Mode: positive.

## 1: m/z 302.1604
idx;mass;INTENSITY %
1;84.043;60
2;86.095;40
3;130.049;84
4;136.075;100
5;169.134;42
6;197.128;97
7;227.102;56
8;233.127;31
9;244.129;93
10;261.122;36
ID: Small ions: 86.095 C5H12N+. Formula: undetermined. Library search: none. Eluted at 131 s.

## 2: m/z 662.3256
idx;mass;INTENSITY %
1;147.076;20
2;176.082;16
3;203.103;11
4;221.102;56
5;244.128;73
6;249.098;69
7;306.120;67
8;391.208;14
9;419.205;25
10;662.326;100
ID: Ion C29H44N9O9+, likely [M+H]+ of C29H43N9O9; structure open. Likely class: Polypeptides. A better scan would help confirm this. (p = 0.89). Eluted at 132 s.
Peaks:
- 147.076 C5H11N2O3+
- 662.326 C29H44N9O9+ precursor
Ranked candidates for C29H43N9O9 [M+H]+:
- 0.09 CC(C)CC(NC(=O)CNC(=O)C(Cc1cnc[nH]1)NC(=O)C1CCC(=O)N1)C(=O)N1CCCC1C(=O)NC(CCC(N)=O)C(=O)O (in silico)
- 0.07 CCC(C)C(NC(=O)CNC(=O)C(Cc1cnc[nH]1)NC(=O)C1CCC(=O)N1)C(=O)N1CCCC1C(=O)NC(CCC(N)=O)C(=O)O (in silico)
- 0.84 something else

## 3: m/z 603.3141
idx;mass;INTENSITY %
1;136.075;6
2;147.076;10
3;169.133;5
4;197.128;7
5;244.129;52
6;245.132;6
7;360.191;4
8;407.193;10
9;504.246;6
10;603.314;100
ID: Likely CC(C)C(N)C(=O)N1CCCC1C(=O)NC(Cc1ccc(O)cc1)C(=O)N1CCCC1C(=O)NC(CCC(N)=O)C(=O)O or a close isomer (C29H42N6O8, [M+H]+). Likely class: Polypeptides. (p = 0.77). Eluted at 130 s.
Peaks:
- 136.075 C8H10NO+
- 147.076 C5H11N2O3+
- 169.133 C9H17N2O+
- 197.128 C10H17N2O2+
- 244.129 C10H18N3O4+
- 603.314 C29H43N6O8+ precursor
Ranked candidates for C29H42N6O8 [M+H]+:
- 0.77 CC(C)C(N)C(=O)N1CCCC1C(=O)NC(Cc1ccc(O)cc1)C(=O)N1CCCC1C(=O)NC(CCC(N)=O)C(=O)O
- 0.23 something else

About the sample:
Species: Escherichia coli
MS platform: maXis 4G
This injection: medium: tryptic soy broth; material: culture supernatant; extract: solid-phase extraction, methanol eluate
Data set: AMG Bloom Attack
Accession: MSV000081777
